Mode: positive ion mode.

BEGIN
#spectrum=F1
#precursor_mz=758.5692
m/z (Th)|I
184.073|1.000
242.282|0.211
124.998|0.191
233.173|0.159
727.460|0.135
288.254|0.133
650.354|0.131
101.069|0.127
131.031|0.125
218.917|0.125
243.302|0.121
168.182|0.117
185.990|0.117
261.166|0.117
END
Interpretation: Likely formula C42H80NO8P ([M+H]+, ion C42H81NO8P+). Retention 769 s.

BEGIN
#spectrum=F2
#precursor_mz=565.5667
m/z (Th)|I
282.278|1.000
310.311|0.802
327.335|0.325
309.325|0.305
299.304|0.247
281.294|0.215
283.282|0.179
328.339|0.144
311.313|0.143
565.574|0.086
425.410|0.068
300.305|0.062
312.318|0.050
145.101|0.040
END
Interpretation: [M+H]+ of C36H72N2O2; probably N-[2-(hexadecanoylamino)ethyl]octadecanamide, CCCCCCCCCCCCCCCCCC(=O)NCCNC(=O)CCCCCCCCCCCCCCC or a near isomer. Retention 614 s.
Chance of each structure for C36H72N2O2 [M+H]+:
  N-[2-(hexadecanoylamino)ethyl]octadecanamide, CCCCCCCCCCCCCCCCCC(=O)NCCNC(=O)CCCCCCCCCCCCCCC 71%
  not listed 29%
Annotated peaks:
  145.101 C11H13+
  281.294 C18H37N2+
  282.278 C18H36NO+
  299.304 C18H39N2O+
  309.325 C20H41N2+
  310.311 C20H40NO+
  327.335 C20H43N2O+
  425.410 C26H53N2O2+

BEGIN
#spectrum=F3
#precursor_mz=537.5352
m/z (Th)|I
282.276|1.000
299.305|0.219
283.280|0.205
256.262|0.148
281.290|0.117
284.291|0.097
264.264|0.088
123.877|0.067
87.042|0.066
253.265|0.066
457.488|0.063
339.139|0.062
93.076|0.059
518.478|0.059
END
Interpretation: Likely formula C34H68N2O2 ([M+H]+, ion C34H69N2O2+). Much of the strong signal is not assigned to this ion. Retention 618 s.

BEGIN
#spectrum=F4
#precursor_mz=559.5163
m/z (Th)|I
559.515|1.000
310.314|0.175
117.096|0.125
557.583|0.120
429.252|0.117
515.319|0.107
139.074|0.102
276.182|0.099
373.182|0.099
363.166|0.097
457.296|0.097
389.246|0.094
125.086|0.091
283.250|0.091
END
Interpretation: Best ion formula, uncertain: C34H68N2NaO2+. Another ion of the same compound would help confirm this. Retention 624 s.

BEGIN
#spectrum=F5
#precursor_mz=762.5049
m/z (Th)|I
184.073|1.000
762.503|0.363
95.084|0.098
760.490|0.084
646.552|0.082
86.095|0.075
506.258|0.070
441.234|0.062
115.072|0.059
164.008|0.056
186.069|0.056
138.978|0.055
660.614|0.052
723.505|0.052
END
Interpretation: Best ion formula, uncertain: C43H73NO8P+. Likely class: Glycerophospholipids. Retention 674 s.
Annotated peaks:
  86.095 C5H12N+
  138.978 C2H4O5P+
  184.073 C5H15NO4P+
  762.503 C43H73NO8P+ precursor

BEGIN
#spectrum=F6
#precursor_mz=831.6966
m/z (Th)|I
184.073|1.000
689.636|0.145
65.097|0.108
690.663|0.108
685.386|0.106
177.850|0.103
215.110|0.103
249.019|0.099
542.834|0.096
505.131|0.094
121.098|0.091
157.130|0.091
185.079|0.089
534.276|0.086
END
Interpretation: Tentatively the lipid SM 42:0;O4 (C47H97N2O8P, [M+H-H2O]+). Retention 450 s.
Annotated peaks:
  121.098 C4H13N2O2+
  184.073 C5H15NO4P+

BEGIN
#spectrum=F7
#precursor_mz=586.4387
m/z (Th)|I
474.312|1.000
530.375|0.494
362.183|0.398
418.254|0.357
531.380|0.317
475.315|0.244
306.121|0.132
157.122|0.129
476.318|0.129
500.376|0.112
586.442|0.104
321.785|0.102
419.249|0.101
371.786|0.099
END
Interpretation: Best ion formula, uncertain: C38H56N3O2+. A better scan would help confirm this. Retention 703 s.
Annotated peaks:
  157.122 C9H17O2+
  474.312 C30H40N3O2+
  530.375 C34H48N3O2+
  586.442 C38H56N3O2+ precursor

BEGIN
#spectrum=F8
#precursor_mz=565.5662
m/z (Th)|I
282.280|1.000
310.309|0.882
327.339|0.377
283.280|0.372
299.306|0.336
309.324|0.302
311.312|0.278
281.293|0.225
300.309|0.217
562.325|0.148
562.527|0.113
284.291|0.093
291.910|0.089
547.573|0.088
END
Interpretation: Likely formula C36H72N2O2 ([M+H]+, ion C36H73N2O2+). Retention 645 s.
Chance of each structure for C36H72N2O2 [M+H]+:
  N-[2-(hexadecanoylamino)ethyl]octadecanamide, CCCCCCCCCCCCCCCCCC(=O)NCCNC(=O)CCCCCCCCCCCCCCC 21%
  N-[4-(hexadecanoylamino)butyl]hexadecanamide, CCCCCCCCCCCCCCCC(=O)NCCCCNC(=O)CCCCCCCCCCCCCCC 10%
  not listed 69%
Annotated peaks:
  282.280 C18H36NO+
  299.306 C18H39N2O+
  309.324 C20H41N2+
  310.309 C20H40NO+
  327.339 C20H43N2O+

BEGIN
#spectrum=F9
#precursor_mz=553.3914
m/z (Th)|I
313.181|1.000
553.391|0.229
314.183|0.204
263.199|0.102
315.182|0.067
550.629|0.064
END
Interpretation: Best ion formula, uncertain: C30H58NaO5S+. Retention 653 s.
Chance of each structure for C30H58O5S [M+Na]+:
  Didodecyl 3,3'-sulphinylbispropionate, CCCCCCCCCCCCOC(=O)CC[S+]([O-])CCC(=O)OCCCCCCCCCCCC 37%
  not listed 63%

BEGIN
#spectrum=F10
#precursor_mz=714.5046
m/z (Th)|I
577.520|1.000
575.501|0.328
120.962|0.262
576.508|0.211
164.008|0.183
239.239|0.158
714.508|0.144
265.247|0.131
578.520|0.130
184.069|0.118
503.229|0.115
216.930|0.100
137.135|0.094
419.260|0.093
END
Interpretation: Best ion formula, uncertain: C37H74NNaO8P+. Retention 720 s.
Annotated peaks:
  164.008 C2H8NNaO4P+
  575.501 C35H68NaO4+
  714.508 C37H74NNaO8P+ precursor

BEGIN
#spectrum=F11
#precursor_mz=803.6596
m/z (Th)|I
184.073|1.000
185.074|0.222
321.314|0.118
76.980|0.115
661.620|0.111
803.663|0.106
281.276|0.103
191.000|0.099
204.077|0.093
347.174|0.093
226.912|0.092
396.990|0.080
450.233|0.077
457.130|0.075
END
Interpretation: Best ion formula, uncertain: C45H92N2O7P+. A better scan would help confirm this. Retention 483 s.
Annotated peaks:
  184.073 C5H15NO4P+
  204.077 C8H15NO3P+
  321.314 C22H41O+
  803.663 C45H92N2O7P+ precursor

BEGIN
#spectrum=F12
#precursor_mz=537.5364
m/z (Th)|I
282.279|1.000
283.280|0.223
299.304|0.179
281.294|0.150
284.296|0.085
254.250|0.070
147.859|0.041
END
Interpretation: Tentatively N-[2-(hexadecanoylamino)ethyl]hexadecanamide, CCCCCCCCCCCCCCCC(=O)NCCNC(=O)CCCCCCCCCCCCCCC or a related isomer (C34H68N2O2, [M+H]+). Likely class: Fatty Acyls. Retention 655 s.
Chance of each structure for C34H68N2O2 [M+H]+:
  N-[2-(hexadecanoylamino)ethyl]hexadecanamide, CCCCCCCCCCCCCCCC(=O)NCCNC(=O)CCCCCCCCCCCCCCC 67%
  not listed 33%
Annotated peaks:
  281.294 C18H37N2+
  282.279 C18H36NO+
  284.296 C18H38NO+
  299.304 C18H39N2O+

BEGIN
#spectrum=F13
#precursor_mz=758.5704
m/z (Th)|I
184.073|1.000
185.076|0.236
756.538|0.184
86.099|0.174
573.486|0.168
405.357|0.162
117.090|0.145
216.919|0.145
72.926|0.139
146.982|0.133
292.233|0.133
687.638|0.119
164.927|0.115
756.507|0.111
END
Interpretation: Probably PC 34:2, C42H80NO8P, as [M+H]+. Retention 755 s.
Annotated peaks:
  184.073 C5H15NO4P+
  405.357 C23H49O5+
  573.486 C37H65O4+

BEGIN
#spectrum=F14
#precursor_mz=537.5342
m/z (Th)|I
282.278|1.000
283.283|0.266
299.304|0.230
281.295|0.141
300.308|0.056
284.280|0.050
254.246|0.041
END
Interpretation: Tentatively N-[2-(hexadecanoylamino)ethyl]hexadecanamide, CCCCCCCCCCCCCCCC(=O)NCCNC(=O)CCCCCCCCCCCCCCC or a related isomer (C34H68N2O2, [M+H]+). Likely class: Fatty Acyls. Retention 624 s.
Chance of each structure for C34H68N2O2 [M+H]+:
  N-[2-(hexadecanoylamino)ethyl]hexadecanamide, CCCCCCCCCCCCCCCC(=O)NCCNC(=O)CCCCCCCCCCCCCCC 65%
  not listed 35%
Annotated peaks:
  281.295 C18H37N2+
  282.278 C18H36NO+
  299.304 C18H39N2O+

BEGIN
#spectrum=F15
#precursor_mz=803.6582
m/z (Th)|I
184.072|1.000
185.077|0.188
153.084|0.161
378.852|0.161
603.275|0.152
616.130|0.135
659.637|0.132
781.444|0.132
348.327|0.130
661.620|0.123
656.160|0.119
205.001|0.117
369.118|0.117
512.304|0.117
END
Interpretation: Best ion formula, uncertain: C45H92N2O7P+. A better scan would help confirm this. Retention 458 s.

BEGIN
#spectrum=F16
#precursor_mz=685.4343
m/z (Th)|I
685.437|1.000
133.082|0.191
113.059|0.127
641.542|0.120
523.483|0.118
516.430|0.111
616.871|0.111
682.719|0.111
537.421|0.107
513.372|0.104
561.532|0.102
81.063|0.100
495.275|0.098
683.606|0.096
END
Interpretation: Composition C42H63NaO4P+; not identified further. Another ion of the same compound would help confirm this. Retention 766 s.

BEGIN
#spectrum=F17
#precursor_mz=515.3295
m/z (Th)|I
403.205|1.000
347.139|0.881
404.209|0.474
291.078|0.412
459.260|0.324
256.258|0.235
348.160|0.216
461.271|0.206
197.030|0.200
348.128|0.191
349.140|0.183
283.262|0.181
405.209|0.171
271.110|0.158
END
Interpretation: Best ion formula, uncertain: C31H48O4P+. Retention 572 s.

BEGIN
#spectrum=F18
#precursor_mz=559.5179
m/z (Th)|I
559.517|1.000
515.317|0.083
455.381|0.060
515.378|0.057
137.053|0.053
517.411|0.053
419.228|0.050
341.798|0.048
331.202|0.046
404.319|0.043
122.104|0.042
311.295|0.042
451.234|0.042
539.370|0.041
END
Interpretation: Best ion formula, uncertain: C34H68N2NaO2+. Another ion of the same compound would help confirm this. Retention 629 s.

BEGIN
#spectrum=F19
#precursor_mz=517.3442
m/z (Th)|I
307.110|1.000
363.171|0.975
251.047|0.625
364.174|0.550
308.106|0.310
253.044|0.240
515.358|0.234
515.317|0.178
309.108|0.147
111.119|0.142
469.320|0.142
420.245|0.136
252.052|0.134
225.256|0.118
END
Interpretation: Likely formula C31H49O4P ([M+H]+, ion C31H50O4P+). Likely class: Organic phosphoric acids and derivatives. A better scan would help confirm this. Retention 621 s.
Chance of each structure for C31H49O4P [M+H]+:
  CC(C)OP(=O)(Oc1ccc(C(C)(C)C)cc1C(C)(C)C)Oc1ccc(C(C)(C)C)cc1C(C)(C)C (in silico) 13%
  CCCOP(=O)(Oc1ccc(C(C)(C)C)cc1C(C)(C)C)Oc1ccc(C(C)(C)C)cc1C(C)(C)C (in silico) 6%
  not listed 81%
Annotated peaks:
  225.256 C16H33+
  251.047 C12H12O4P+
  307.110 C16H20O4P+
  363.171 C20H28O4P+

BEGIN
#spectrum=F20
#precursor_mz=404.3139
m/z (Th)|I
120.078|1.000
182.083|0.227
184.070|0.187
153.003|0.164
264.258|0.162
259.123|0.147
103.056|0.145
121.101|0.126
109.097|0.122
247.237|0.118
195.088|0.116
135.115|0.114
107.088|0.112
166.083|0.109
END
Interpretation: [M+H]+ of C25H41NO3; probably Phe-C16:0, CCCCCCCCCCCCCCCC(=O)NC(Cc1ccccc1)C(=O)O or a near isomer. Much of the strong signal is not assigned to this ion. Retention 530 s.

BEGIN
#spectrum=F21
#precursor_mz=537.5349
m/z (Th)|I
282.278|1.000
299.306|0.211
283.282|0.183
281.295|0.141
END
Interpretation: Tentatively N-[2-(hexadecanoylamino)ethyl]hexadecanamide, CCCCCCCCCCCCCCCC(=O)NCCNC(=O)CCCCCCCCCCCCCCC or a related isomer (C34H68N2O2, [M+H]+). Likely class: Fatty Acyls. Retention 625 s.
Chance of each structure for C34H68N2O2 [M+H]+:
  N-[2-(hexadecanoylamino)ethyl]hexadecanamide, CCCCCCCCCCCCCCCC(=O)NCCNC(=O)CCCCCCCCCCCCCCC 68%
  not listed 32%
Annotated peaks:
  281.295 C18H37N2+
  282.278 C18H36NO+
  299.306 C18H39N2O+

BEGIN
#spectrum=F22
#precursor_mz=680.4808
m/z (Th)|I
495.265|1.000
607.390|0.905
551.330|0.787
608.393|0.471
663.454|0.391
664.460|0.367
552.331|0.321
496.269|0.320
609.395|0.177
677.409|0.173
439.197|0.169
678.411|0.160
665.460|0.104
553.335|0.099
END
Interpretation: Likely Tris(2,4-di-tert-butylphenyl)phosphate, CC(C)(C)c1ccc(OP(=O)(Oc2ccc(C(C)(C)C)cc2C(C)(C)C)Oc2ccc(C(C)(C)C)cc2C(C)(C)C)c(C(C)(C)C)c1 (C42H63O4P, [M+NH4]+). Likely class: Organic phosphoric acids and derivatives. Retention 769 s.
Chance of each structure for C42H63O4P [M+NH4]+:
  Tris(2,4-di-tert-butylphenyl)phosphate, CC(C)(C)c1ccc(OP(=O)(Oc2ccc(C(C)(C)C)cc2C(C)(C)C)Oc2ccc(C(C)(C)C)cc2C(C)(C)C)c(C(C)(C)C)c1 78%
  not listed 22%
Annotated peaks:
  495.265 C30H40O4P+
  551.330 C34H48O4P+
  607.390 C38H56O4P+
  663.454 C42H64O4P+

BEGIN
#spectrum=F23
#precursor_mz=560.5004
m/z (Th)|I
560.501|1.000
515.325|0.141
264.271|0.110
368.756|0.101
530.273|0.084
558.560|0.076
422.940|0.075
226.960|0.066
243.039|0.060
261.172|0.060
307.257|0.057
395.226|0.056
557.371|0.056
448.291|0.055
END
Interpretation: Composition C34H67NNaO3+; not identified further. Another ion of the same compound would help confirm this. Retention 751 s.

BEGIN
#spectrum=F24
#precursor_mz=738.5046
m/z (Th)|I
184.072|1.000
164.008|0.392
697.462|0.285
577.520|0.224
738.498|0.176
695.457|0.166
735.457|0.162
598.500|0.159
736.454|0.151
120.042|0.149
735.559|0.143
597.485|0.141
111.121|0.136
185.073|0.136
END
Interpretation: Best ion formula, uncertain: C41H73NO8P+. Retention 618 s.
Annotated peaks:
  577.520 C37H69O4+

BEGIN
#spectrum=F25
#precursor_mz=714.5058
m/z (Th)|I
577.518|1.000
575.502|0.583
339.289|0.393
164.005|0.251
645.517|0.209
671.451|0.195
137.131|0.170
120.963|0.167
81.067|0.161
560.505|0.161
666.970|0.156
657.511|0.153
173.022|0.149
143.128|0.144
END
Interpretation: Best ion formula, uncertain: C37H74NNaO8P+. Likely class: Glycerophospholipids. Retention 750 s.
Annotated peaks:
  575.502 C35H68NaO4+
  577.518 C35H70NaO4+

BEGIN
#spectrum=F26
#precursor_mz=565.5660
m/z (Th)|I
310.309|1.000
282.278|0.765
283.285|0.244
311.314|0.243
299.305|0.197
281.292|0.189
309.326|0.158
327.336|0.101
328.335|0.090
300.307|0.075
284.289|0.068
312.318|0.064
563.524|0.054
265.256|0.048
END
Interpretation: [M+H]+ of C36H72N2O2; probably N-[2-(hexadecanoylamino)ethyl]octadecanamide, CCCCCCCCCCCCCCCCCC(=O)NCCNC(=O)CCCCCCCCCCCCCCC or a near isomer. Retention 604 s.
Chance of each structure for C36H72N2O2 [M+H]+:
  N-[2-(hexadecanoylamino)ethyl]octadecanamide, CCCCCCCCCCCCCCCCCC(=O)NCCNC(=O)CCCCCCCCCCCCCCC 75%
  not listed 25%
Annotated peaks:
  282.278 C18H36NO+
  299.305 C18H39N2O+
  309.326 C20H41N2+
  310.309 C20H40NO+
  327.336 C20H43N2O+

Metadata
Study organism: Homo sapiens
Acquired on: maXis
Study design: Cystic fibrosis bacterial and fungal isolates were grown in artificial sputum medium in plate format and profiled by LC-MS/MS. The design is a collection of isolates with blanks and mixed-culture controls, not a designed comparison.
Preparation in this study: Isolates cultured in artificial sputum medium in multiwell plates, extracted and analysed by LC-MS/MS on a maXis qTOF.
Material: culture
Medium: artificial sputum medium
Data set: CF Strains ASM Media
Accession: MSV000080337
